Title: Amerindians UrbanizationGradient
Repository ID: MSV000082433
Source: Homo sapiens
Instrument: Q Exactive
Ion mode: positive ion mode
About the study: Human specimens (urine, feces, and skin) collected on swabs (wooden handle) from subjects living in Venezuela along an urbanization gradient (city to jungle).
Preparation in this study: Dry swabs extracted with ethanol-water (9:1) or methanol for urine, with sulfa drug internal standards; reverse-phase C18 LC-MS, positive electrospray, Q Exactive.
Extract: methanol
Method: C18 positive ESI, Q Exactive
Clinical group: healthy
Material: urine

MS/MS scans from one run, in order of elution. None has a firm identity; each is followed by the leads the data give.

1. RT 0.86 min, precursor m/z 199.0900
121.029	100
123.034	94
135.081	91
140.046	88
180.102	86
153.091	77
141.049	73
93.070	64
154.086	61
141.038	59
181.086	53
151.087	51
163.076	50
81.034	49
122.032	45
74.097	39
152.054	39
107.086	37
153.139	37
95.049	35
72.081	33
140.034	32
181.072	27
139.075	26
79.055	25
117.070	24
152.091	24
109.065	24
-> Neutral losses: CH4S to 151.087. By mass alone: 135.081 C9H11O+, 109.065 C7H9O+, 107.086 C8H11+, 95.049 C6H7O+, 93.070 C7H9+, 81.034 C5H5O+, 79.055 C6H7+, 74.097 C4H12N+, 72.081 C4H10N+.

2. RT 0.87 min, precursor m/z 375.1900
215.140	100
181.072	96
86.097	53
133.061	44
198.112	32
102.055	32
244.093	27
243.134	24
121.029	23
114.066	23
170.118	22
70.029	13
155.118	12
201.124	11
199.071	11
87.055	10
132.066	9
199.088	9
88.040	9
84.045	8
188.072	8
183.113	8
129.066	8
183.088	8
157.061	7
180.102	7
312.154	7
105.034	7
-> By mass alone: 170.118 C9H16NO2+, 157.061 C6H9N2O3+, 155.118 C8H15N2O+, 132.066 C5H10NO3+, 129.066 C5H9N2O2+, 114.066 C4H8N3O+, 102.055 C4H8NO2+, 88.040 C3H6NO2+, 87.055 C3H7N2O+, 86.097 C5H12N+, 84.045 C4H6NO+, 70.029 C3H4NO+. Possible markers: 86.097 (leucine or isoleucine immonium).

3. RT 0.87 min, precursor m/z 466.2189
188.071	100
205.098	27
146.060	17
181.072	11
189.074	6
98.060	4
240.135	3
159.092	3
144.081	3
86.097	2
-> Candidate ion formulas, none certain: C23H36N3O3S2+ 0.52. Top candidate: [M+H]+ of C23H35N3O3S2. Under C23H36N3O3S2+: main product ions: 205.098 C11H13N2O2+, 188.071 C11H10NO2+, 181.072 C7H17OS2+, 146.060 C9H8NO+.

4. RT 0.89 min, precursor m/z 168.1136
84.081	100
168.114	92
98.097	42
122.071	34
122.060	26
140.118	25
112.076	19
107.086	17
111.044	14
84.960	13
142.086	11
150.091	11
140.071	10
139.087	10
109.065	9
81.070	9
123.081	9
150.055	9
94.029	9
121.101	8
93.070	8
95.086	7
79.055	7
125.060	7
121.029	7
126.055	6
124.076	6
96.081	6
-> Best ion formula, uncertain: C8H14N3O+. (p = 0.78).
Assigned peaks: 79.055 C6H7+ (C2H7N3O lost); 81.070 C6H9+ (C2H5N3O lost); 84.081 C5H10N+ (C3H4N2O lost); 93.070 C7H9+ (CH5N3O lost); 94.029 C5H4NO+ (C3H10N2 lost); 95.086 C7H11+ (CH3N3O lost); 96.081 C6H10N+ (C2H4N2O lost); 98.097 C6H12N+ (C2H2N2O lost); 109.065 C7H9O+ (CH5N3 lost); 112.076 C6H10NO+ (C2H4N2 lost); 122.060 C7H8NO+ (CH6N2 lost); 122.071 C6H8N3+ (C2H6O lost); 124.076 C7H10NO+ (CH4N2 lost); 139.087 C7H11N2O+ (CH3N lost); 140.118 C7H14N3+ (CO lost); 168.114 C8H14N3O+ precursor

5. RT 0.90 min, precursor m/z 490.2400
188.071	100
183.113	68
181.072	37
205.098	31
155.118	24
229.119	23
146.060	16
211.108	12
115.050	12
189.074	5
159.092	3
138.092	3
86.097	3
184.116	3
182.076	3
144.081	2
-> By mass alone: 155.118 C8H15N2O+, 115.050 C4H7N2O2+.

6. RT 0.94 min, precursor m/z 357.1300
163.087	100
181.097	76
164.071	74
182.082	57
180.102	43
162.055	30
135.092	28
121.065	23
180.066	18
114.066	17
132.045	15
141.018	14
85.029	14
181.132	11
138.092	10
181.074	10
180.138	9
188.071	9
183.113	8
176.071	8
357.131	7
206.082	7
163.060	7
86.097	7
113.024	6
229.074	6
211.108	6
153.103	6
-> Neutral losses: C6H8O6 to 181.097. Candidate ion formulas, none certain: C15H21N2O8+ 0.88. Top candidate: [M+H]+ of C15H20N2O8. Under C15H21N2O8+: assigned ions: 211.108 C10H15N2O3+, 206.082 C11H12NO3+, 188.071 C11H10NO2+, 183.113 C9H15N2O2+, 182.082 C9H12NO3+, 181.097 C9H13N2O2+, 180.138 C11H18NO+, 180.102 C10H14NO2+, 180.066 C9H10NO3+, 176.071 C10H10NO2+, 164.071 C9H10NO2+, 163.087 C9H11N2O+, 162.055 C9H8NO2+, 153.103 C8H13N2O+, 141.018 C6H5O4+, 138.092 C8H12NO+, 135.092 C8H11N2+, 132.045 C8H6NO+, 121.065 C8H9O+, 113.024 C5H5O3+, 86.097 C5H12N+, 85.029 C4H5O2+.

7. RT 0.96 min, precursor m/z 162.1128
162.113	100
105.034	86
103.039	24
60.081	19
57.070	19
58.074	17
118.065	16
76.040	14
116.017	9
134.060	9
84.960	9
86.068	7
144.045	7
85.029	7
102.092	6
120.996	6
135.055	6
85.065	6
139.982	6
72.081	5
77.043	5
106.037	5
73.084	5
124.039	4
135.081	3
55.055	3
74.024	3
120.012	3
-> The ion is C7H16NO3+.

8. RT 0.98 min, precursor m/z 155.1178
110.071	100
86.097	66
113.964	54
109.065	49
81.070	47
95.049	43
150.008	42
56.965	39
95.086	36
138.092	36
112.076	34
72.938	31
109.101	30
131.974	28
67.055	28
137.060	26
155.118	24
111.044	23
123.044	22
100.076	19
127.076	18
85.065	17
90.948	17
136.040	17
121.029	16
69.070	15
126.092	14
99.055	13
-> C8H15N2O+; most likely C8H14N2O as [M+H]+. No structure assigned.

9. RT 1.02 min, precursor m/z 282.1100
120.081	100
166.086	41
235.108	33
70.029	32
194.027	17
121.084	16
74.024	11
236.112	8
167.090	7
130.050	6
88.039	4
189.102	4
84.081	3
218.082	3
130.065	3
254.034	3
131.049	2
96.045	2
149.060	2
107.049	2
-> Best ion formula, uncertain: C12H21KNO4+. Another ion of the same compound would help confirm this. (p = 0.50).
Assigned peaks: 70.029 C3H4NO+; 74.024 C2H4NO2+; 88.039 C3H6NO2+ (C9H15KO2 lost); 120.081 C8H10N+ (C4H11KO4 lost); 130.050 C5H8NO3+ (C7H13KO lost); 166.086 C9H12NO2+ (C3H9KO2 lost)

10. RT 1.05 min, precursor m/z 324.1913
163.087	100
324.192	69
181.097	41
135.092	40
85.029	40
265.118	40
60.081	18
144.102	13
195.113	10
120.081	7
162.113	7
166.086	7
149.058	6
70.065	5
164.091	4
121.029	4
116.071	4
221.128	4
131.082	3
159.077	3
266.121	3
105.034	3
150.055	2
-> Best ion formula, uncertain: C16H26N3O4+. (p = 0.51).
Assigned peaks: 60.081 C3H10N+; 70.065 C4H8N+; 85.029 C4H5O2+; 120.081 C8H10N+; 135.092 C8H11N2+ (C8H15NO4 lost); 144.102 C7H14NO2+ (C9H12N2O2 lost); 162.113 C7H16NO3+ (C9H10N2O lost); 163.087 C9H11N2O+ (C7H15NO3 lost); 166.086 C9H12NO2+ (C7H14N2O2 lost); 181.097 C9H13N2O2+ (C7H13NO2 lost); 195.113 C10H15N2O2+ (C6H11NO2 lost); 265.118 C13H17N2O4+ (C3H9N lost); 324.192 C16H26N3O4+ precursor

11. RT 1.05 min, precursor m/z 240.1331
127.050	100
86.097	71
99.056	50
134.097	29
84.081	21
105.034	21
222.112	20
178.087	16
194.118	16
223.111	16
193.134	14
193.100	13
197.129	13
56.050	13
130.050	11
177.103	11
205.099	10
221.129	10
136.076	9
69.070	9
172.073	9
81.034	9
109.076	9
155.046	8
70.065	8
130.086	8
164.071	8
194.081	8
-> Neutral losses: HNCO to 197.129. By mass alone: 155.046 C6H7N2O3+, 136.076 C8H10NO+, 134.097 C9H12N+, 130.086 C6H12NO2+, 130.050 C5H8NO3+, 127.050 C5H7N2O2+, 109.076 C6H9N2+, 99.056 C4H7N2O+, 86.097 C5H12N+, 84.081 C5H10N+, 81.034 C5H5O+, 70.065 C4H8N+, 69.070 C5H9+, 56.050 C3H6N+. Possible markers: 86.097 (leucine or isoleucine immonium), 84.081 (lysine or pipecolate immonium).

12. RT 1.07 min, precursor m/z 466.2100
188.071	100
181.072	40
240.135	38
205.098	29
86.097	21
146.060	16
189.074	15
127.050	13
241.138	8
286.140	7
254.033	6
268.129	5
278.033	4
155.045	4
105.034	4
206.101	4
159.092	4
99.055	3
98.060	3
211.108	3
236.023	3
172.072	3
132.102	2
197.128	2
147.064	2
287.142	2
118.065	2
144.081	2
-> By mass alone: 127.050 C5H7N2O2+, 86.097 C5H12N+. Possible markers: 86.097 (leucine or isoleucine immonium).

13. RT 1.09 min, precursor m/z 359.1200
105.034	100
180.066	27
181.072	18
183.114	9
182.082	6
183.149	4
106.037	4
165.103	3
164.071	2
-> Candidate ion formulas, none certain: C13H19N4O8+ 0.39.

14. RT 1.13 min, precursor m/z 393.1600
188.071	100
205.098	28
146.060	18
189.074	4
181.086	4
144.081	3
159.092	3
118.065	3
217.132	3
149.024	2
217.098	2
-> Candidate ion formulas, none certain: C18H25N4O4S+ 0.26.

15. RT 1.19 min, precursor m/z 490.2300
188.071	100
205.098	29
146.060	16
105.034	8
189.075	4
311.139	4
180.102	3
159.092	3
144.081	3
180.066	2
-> Best ion formula, uncertain: C23H32N5O7+. (p = 0.62).
Assigned peaks: 105.034 C7H5O+; 146.060 C9H8NO+; 188.071 C11H10NO2+; 205.098 C11H13N2O2+

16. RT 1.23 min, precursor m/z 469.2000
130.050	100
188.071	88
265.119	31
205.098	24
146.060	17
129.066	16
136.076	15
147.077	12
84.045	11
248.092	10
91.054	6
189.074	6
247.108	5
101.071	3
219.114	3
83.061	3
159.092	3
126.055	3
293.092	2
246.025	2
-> By mass alone: 147.077 C5H11N2O3+, 136.076 C8H10NO+, 130.050 C5H8NO3+, 129.066 C5H9N2O2+, 91.054 C7H7+, 84.045 C4H6NO+. Possible markers: 136.076 (tyrosine immonium). Candidate ion formulas, none certain: C22H33N2O7S+ 0.48.

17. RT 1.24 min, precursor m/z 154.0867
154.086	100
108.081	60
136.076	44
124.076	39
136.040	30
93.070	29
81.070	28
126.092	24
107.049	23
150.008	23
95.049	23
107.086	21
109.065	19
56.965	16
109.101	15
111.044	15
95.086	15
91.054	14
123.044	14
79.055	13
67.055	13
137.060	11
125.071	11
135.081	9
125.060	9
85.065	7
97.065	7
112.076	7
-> Best ion formula, uncertain: C8H12NO2+. (p = 0.83).
Assigned peaks: 67.055 C5H7+ (C3H5NO2 lost); 79.055 C6H7+ (C2H5NO2 lost); 81.070 C6H9+ (C2H3NO2 lost); 85.065 C5H9O+ (C3H3NO lost); 91.054 C7H7+ (CH5NO2 lost); 93.070 C7H9+ (CH3NO2 lost); 95.049 C6H7O+ (C2H5NO lost); 95.086 C7H11+ (CHNO2 lost); 97.065 C6H9O+ (C2H3NO lost); 107.049 C7H7O+ (CH5NO lost); 108.081 C7H10N+ (CH2O2 lost); 109.065 C7H9O+ (CH3NO lost); 111.044 C6H7O2+ (C2H5N lost); 112.076 C6H10NO+ (C2H2O lost); 123.044 C7H7O2+ (CH5N lost); 124.076 C7H10NO+ (CH2O lost); 125.060 C7H9O2+ (CH3N lost); 126.092 C7H12NO+ (CO lost); 136.076 C8H10NO+ (H2O lost); 137.060 C8H9O2+ (NH3 lost); 154.086 C8H12NO2+ precursor

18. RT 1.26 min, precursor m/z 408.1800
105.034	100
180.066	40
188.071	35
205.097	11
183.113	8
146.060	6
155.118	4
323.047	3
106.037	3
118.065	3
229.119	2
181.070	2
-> Candidate ion formulas, none certain: C16H30N3O7S+ 0.53. Under C16H30N3O7S+: assigned ions: 205.097 C11H13N2O2+, 188.071 C11H10NO2+, 183.113 C9H15N2O2+, 180.066 C9H10NO3+, 155.118 C8H15N2O+, 146.060 C9H8NO+, 105.034 C7H5O+.

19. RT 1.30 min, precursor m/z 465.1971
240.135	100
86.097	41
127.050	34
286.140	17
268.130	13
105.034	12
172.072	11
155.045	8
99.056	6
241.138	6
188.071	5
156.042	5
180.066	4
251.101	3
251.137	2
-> By mass alone: 172.072 C6H10N3O3+, 155.045 C6H7N2O3+, 127.050 C5H7N2O2+, 99.056 C4H7N2O+, 86.097 C5H12N+. Possible markers: 86.097 (leucine or isoleucine immonium).
